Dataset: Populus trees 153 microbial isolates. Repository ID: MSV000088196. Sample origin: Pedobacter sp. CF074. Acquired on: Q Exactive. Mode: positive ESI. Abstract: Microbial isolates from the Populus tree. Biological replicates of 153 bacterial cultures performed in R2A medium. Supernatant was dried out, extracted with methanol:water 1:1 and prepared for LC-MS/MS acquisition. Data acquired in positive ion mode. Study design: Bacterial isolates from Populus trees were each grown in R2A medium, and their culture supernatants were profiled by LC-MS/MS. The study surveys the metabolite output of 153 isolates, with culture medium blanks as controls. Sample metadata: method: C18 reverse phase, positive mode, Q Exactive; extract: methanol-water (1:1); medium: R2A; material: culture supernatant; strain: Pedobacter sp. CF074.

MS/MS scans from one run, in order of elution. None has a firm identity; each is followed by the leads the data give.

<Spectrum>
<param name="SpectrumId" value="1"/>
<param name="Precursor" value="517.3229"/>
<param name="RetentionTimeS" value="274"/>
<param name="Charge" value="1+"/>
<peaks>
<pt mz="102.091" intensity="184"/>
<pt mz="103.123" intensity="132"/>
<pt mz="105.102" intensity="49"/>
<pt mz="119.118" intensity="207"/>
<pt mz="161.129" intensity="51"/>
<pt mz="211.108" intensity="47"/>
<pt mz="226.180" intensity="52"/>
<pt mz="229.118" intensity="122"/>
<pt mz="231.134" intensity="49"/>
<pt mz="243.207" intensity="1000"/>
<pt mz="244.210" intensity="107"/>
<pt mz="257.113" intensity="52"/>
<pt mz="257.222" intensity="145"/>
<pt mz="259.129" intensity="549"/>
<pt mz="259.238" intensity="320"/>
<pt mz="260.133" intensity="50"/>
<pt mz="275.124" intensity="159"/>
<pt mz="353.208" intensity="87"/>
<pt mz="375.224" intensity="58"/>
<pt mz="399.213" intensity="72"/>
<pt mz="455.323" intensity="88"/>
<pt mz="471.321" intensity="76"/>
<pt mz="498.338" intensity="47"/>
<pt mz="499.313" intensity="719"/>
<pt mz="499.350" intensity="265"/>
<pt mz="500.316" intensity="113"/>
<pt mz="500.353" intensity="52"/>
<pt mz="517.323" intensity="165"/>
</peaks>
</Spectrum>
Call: Ion formula probably C24H45N4O8+. This scan alone may not settle the call.
Assigned peaks: 517.323 C24H45N4O8+ precursor | 499.313 C24H43N4O7+ | 455.323 C23H43N4O5+ | 399.213 C19H31N2O7+ | 375.224 C16H31N4O6+ | 353.208 C18H29N2O5+ | 275.124 C11H19N2O6+ | 259.238 C14H31N2O2+ | 259.129 C11H19N2O5+ | 257.222 C14H29N2O2+ | 257.113 C11H17N2O5+ | 243.207 C13H27N2O2+ | 231.134 C10H19N2O4+ | 229.118 C10H17N2O4+ | 226.180 C13H24NO2+ | 211.108 C10H15N2O3+ | 161.129 C7H17N2O2+ | 119.118 C5H15N2O+ | 105.102 C4H13N2O+ | 103.123 C5H15N2+ | 102.091 C5H12NO+

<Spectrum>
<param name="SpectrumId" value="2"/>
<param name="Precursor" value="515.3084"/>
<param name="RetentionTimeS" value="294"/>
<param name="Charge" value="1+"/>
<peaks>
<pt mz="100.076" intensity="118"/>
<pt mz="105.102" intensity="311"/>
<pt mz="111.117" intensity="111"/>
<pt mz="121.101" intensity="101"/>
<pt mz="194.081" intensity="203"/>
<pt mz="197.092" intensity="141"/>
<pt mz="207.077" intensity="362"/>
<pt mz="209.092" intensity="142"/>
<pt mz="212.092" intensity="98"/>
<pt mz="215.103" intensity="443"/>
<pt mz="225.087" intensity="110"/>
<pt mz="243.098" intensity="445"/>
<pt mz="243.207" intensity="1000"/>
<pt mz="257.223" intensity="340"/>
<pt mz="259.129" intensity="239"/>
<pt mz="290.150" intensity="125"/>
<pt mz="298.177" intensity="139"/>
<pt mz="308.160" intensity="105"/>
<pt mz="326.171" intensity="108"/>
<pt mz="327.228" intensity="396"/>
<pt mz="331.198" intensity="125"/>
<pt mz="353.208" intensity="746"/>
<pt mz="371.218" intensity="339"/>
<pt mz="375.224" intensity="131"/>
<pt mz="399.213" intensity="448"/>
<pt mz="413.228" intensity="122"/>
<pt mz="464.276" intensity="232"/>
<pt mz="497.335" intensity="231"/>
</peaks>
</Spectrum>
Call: C24H43N4O8+; most likely C24H42N4O8 as [M+H]+. No structure assigned. This scan alone may not settle the call.
Assigned peaks: 413.228 C20H33N2O7+ | 399.213 C19H31N2O7+ | 375.224 C16H31N4O6+ | 371.218 C18H31N2O6+ | 353.208 C18H29N2O5+ | 331.198 C14H27N4O5+ | 327.228 C17H31N2O4+ | 326.171 C15H24N3O5+ | 308.160 C15H22N3O4+ | 298.177 C14H24N3O4+ | 259.129 C11H19N2O5+ | 257.223 C14H29N2O2+ | 243.207 C13H27N2O2+ | 243.098 C10H15N2O5+ | 225.087 C10H13N2O4+ | 215.103 C9H15N2O4+ | 212.092 C10H14NO4+ | 209.092 C10H13N2O3+ | 207.077 C10H11N2O3+ | 197.092 C9H13N2O3+ | 194.081 C10H12NO3+ | 121.101 C9H13+ | 111.117 C8H15+ | 105.102 C4H13N2O+ | 100.076 C5H10NO+

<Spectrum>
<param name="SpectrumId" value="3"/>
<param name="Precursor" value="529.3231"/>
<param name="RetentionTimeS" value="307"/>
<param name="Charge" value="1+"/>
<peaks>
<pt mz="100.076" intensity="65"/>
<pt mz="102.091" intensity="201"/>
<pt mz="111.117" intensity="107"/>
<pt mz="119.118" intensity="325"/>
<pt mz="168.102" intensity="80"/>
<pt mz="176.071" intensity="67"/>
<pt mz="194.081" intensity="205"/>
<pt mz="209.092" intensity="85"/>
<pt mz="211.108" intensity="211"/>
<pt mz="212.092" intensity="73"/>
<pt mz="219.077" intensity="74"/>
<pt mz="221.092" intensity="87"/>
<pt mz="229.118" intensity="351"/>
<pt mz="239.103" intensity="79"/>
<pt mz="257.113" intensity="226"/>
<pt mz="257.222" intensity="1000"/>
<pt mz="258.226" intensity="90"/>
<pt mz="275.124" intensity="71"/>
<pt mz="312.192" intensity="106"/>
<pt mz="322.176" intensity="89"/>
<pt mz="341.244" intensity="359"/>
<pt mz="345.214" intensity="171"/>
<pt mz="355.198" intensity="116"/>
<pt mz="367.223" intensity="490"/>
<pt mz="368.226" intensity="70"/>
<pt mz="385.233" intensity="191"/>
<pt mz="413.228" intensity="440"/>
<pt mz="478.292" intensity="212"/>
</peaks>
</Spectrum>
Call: By mass alone: 119.118 C5H15N2O+, 111.117 C8H15+, 102.091 C5H12NO+, 100.076 C5H10NO+. Formula candidates: C25H45N4O8+ (97% of fragment height). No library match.

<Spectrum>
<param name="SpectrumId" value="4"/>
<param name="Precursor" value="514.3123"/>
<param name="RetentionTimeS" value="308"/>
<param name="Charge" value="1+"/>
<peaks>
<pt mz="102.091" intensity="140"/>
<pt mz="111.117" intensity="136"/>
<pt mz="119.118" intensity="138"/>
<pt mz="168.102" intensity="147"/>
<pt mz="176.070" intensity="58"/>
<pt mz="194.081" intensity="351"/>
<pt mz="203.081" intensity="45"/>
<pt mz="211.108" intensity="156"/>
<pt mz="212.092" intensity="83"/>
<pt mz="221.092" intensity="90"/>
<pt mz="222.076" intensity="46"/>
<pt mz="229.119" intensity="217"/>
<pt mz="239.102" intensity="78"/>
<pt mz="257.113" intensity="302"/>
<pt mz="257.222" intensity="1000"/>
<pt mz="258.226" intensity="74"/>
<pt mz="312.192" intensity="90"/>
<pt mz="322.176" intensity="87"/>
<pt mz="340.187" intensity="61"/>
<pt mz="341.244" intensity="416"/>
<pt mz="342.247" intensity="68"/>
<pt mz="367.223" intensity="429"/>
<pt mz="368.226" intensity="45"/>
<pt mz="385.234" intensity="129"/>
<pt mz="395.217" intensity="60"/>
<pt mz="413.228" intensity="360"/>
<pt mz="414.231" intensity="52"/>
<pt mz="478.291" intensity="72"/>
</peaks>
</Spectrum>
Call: Ion formula probably C25H44N3O8+.
Assigned peaks: 478.291 C25H40N3O6+ | 413.228 C20H33N2O7+ | 395.217 C20H31N2O6+ | 385.234 C19H33N2O6+ | 367.223 C19H31N2O5+ | 341.244 C18H33N2O4+ | 340.187 C16H26N3O5+ | 322.176 C16H24N3O4+ | 312.192 C15H26N3O4+ | 257.222 C14H29N2O2+ | 257.113 C11H17N2O5+ | 239.102 C11H15N2O4+ | 229.119 C10H17N2O4+ | 222.076 C11H12NO4+ | 221.092 C11H13N2O3+ | 212.092 C10H14NO4+ | 211.108 C10H15N2O3+ | 203.081 C11H11N2O2+ | 194.081 C10H12NO3+ | 176.070 C10H10NO2+ | 168.102 C9H14NO2+ | 119.118 C5H15N2O+ | 111.117 C8H15+ | 102.091 C5H12NO+

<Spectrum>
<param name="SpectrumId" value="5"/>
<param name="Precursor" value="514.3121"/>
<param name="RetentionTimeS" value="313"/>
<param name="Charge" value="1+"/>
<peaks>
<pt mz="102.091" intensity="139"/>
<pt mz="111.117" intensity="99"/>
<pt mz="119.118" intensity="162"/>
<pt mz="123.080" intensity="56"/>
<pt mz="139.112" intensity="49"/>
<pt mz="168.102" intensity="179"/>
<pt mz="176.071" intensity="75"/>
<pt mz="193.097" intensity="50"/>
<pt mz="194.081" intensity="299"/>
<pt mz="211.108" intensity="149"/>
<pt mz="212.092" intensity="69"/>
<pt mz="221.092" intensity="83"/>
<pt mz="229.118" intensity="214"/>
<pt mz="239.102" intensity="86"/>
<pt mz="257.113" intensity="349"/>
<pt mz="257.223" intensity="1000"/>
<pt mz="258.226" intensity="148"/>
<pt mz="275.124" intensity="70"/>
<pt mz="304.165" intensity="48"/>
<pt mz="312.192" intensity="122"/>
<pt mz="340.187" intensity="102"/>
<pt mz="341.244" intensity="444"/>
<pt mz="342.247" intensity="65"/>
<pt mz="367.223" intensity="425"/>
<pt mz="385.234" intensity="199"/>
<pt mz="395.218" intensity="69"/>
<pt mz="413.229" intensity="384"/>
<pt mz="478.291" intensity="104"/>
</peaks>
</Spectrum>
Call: Ion formula probably C25H44N3O8+.
Assigned peaks: 478.291 C25H40N3O6+ | 413.229 C20H33N2O7+ | 395.218 C20H31N2O6+ | 385.234 C19H33N2O6+ | 367.223 C19H31N2O5+ | 341.244 C18H33N2O4+ | 340.187 C16H26N3O5+ | 312.192 C15H26N3O4+ | 275.124 C11H19N2O6+ | 257.223 C14H29N2O2+ | 257.113 C11H17N2O5+ | 239.102 C11H15N2O4+ | 229.118 C10H17N2O4+ | 221.092 C11H13N2O3+ | 212.092 C10H14NO4+ | 211.108 C10H15N2O3+ | 194.081 C10H12NO3+ | 193.097 C10H13N2O2+ | 176.071 C10H10NO2+ | 168.102 C9H14NO2+ | 139.112 C9H15O+ | 123.080 C8H11O+ | 119.118 C5H15N2O+ | 111.117 C8H15+ | 102.091 C5H12NO+

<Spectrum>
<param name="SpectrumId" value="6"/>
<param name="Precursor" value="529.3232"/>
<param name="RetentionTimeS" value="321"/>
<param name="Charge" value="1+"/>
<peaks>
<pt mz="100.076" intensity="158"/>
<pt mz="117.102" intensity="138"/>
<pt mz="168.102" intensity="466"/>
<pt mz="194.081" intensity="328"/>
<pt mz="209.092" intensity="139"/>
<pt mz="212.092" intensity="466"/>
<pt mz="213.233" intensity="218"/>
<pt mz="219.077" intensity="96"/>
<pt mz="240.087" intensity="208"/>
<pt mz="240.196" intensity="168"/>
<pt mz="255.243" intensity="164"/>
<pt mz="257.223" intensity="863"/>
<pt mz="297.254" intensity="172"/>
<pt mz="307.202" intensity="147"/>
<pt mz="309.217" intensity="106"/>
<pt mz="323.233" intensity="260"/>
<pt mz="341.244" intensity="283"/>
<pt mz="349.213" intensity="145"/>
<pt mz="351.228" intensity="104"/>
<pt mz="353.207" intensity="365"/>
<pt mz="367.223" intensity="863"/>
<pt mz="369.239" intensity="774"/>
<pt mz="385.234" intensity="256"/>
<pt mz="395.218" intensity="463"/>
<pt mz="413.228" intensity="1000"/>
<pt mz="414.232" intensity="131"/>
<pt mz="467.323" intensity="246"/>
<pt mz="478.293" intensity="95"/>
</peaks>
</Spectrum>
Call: By mass alone: 117.102 C5H13N2O+, 100.076 C5H10NO+. Formula candidates: C25H45N4O8+ (100% of fragment height). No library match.

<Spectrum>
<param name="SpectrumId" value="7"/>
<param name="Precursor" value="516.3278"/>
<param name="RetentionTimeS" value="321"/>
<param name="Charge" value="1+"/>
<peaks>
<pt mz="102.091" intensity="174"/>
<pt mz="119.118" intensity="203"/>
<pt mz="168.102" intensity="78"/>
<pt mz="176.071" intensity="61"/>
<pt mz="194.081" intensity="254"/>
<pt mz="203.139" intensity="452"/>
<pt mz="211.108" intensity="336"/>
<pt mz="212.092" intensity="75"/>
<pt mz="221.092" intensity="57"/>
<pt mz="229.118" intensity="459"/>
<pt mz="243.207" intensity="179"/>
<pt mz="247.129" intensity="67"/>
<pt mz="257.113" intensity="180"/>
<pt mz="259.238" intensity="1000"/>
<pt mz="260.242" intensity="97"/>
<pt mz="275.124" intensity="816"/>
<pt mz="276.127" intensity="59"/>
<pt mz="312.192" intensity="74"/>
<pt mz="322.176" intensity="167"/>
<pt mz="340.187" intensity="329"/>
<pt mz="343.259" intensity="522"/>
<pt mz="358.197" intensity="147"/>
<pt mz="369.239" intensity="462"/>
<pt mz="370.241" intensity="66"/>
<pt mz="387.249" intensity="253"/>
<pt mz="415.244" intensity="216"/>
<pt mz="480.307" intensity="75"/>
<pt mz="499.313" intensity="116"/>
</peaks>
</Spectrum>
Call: By mass alone: 168.102 C9H14NO2+, 119.118 C5H15N2O+, 102.091 C5H12NO+. Formula candidates: C25H46N3O8+ (94% of fragment height). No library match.

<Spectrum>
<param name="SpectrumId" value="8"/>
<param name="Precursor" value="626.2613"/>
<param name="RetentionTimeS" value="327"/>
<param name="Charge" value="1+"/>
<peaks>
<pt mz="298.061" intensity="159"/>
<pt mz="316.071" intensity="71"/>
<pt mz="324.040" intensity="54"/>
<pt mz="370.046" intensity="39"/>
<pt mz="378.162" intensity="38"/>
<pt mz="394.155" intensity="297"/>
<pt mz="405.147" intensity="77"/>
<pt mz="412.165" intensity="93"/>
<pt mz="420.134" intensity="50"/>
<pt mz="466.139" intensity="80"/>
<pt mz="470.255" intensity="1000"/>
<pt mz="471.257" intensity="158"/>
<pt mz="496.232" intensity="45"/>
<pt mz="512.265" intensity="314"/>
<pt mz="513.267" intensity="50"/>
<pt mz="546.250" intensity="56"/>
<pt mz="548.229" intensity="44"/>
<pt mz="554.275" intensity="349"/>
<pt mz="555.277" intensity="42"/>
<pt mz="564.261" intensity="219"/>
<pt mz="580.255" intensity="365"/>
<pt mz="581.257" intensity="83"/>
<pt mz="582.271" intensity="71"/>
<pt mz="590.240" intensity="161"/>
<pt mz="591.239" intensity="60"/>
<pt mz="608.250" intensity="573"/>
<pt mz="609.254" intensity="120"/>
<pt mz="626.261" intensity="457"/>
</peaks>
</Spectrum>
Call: Ion formula probably C34H36N5O7+.
Assigned peaks: 626.261 C34H36N5O7+ precursor | 608.250 C34H34N5O6+ | 590.240 C34H32N5O5+ | 582.271 C33H36N5O5+ | 580.255 C33H34N5O5+ | 564.261 C33H34N5O4+ | 554.275 C32H36N5O4+ | 548.229 C32H30N5O4+ | 512.265 C30H34N5O3+ | 470.255 C28H32N5O2+ | 466.139 C27H20N3O5+ | 420.134 C26H18N3O3+ | 412.165 C25H22N3O3+ | 394.155 C25H20N3O2+ | 316.071 C18H10N3O3+
